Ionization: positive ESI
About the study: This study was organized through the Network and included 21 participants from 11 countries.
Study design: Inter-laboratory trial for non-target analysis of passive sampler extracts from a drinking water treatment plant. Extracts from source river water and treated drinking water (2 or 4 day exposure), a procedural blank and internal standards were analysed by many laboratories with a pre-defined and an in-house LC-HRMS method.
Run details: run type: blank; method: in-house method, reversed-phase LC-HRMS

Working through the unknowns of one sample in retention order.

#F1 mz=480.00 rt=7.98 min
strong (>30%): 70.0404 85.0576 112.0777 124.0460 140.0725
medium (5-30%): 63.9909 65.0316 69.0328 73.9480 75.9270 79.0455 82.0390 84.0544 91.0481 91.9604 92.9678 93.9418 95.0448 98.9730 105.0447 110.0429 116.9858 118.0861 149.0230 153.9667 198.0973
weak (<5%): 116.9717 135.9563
Likely inorganic or metal-containing ion. This scan alone may not settle the call. (p = 0.78)

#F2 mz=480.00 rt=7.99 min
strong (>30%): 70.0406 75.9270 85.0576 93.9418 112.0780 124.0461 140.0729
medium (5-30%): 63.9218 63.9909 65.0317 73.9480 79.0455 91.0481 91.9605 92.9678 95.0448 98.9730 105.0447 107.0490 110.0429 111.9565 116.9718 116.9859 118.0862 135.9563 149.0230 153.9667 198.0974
Likely inorganic or metal-containing ion. This scan alone may not settle the call. (p = 0.78)

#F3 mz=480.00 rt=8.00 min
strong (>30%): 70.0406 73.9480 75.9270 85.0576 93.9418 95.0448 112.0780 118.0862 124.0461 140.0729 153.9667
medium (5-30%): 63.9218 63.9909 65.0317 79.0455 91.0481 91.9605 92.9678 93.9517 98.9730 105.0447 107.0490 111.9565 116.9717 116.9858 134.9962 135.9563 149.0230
Likely inorganic or metal-containing ion. This scan alone may not settle the call. (p = 0.78)

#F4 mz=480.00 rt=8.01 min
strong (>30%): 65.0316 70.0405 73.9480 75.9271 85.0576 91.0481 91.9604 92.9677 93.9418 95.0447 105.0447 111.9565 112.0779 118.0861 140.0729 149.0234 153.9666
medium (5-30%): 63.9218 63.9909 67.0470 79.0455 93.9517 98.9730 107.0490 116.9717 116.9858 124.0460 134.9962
Likely inorganic or metal-containing ion. This scan alone may not settle the call. (p = 0.78)

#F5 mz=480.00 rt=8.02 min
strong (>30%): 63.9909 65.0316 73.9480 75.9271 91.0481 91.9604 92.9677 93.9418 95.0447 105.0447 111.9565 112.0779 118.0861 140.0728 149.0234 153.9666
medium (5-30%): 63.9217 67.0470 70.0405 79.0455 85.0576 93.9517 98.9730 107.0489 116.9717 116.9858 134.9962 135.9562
Likely inorganic or metal-containing ion. (p = 0.80)

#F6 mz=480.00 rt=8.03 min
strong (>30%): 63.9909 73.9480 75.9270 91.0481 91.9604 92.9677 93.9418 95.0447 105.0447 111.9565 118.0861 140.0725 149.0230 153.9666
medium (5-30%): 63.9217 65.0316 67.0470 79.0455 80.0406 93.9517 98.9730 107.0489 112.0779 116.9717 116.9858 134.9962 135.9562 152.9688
Likely inorganic or metal-containing ion. (p = 0.80)

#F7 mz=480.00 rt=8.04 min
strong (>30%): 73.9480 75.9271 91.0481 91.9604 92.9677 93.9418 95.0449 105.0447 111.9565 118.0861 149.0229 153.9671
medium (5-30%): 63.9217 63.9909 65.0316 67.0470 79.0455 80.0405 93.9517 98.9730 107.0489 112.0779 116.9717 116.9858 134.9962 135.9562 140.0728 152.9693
Likely inorganic or metal-containing ion. (p = 0.80)

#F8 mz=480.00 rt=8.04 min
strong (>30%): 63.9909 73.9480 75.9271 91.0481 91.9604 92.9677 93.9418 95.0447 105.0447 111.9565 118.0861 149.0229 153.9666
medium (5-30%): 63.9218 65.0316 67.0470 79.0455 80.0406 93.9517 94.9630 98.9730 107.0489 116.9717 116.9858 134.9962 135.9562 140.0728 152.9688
Likely inorganic or metal-containing ion. (p = 0.80)

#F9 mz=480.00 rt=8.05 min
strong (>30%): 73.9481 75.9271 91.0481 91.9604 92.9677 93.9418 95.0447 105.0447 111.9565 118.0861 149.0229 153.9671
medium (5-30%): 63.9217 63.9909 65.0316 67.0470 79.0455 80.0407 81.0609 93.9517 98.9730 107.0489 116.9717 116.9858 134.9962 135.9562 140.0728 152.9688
Likely inorganic or metal-containing ion. (p = 0.80)

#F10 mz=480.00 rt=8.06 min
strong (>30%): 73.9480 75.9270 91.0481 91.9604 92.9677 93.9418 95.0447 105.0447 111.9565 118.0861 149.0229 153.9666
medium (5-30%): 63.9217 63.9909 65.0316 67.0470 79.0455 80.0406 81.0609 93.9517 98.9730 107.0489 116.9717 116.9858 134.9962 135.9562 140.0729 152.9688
Likely inorganic or metal-containing ion. (p = 0.80)

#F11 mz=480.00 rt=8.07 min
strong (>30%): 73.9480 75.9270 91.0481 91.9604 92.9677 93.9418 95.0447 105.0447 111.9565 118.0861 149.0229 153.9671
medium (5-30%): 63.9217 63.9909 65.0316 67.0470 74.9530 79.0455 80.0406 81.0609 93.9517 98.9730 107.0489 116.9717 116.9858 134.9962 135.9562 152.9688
Likely inorganic or metal-containing ion. (p = 0.80)

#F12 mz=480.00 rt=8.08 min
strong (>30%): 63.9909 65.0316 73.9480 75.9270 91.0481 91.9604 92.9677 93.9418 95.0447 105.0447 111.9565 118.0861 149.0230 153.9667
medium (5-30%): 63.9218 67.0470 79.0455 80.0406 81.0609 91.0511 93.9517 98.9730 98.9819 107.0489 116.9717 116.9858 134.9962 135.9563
Likely inorganic or metal-containing ion. (p = 0.80)

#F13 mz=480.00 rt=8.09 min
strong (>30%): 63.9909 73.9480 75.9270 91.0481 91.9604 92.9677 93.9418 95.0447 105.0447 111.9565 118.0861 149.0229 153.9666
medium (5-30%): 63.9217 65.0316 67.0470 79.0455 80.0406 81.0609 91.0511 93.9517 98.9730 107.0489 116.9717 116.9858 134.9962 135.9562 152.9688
Likely inorganic or metal-containing ion. This scan alone may not settle the call. (p = 0.78)

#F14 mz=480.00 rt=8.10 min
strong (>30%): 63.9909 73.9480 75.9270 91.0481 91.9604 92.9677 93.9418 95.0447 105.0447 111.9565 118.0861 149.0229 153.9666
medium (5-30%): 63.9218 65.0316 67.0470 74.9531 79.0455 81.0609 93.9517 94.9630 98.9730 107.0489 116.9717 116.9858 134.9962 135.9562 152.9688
Likely inorganic or metal-containing ion. (p = 0.80)

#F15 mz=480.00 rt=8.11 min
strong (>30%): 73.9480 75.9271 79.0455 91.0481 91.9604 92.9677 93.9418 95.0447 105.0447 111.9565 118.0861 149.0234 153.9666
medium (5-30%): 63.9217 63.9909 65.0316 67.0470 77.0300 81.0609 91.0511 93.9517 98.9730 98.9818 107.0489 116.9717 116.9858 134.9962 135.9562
Likely inorganic or metal-containing ion. (p = 0.80)
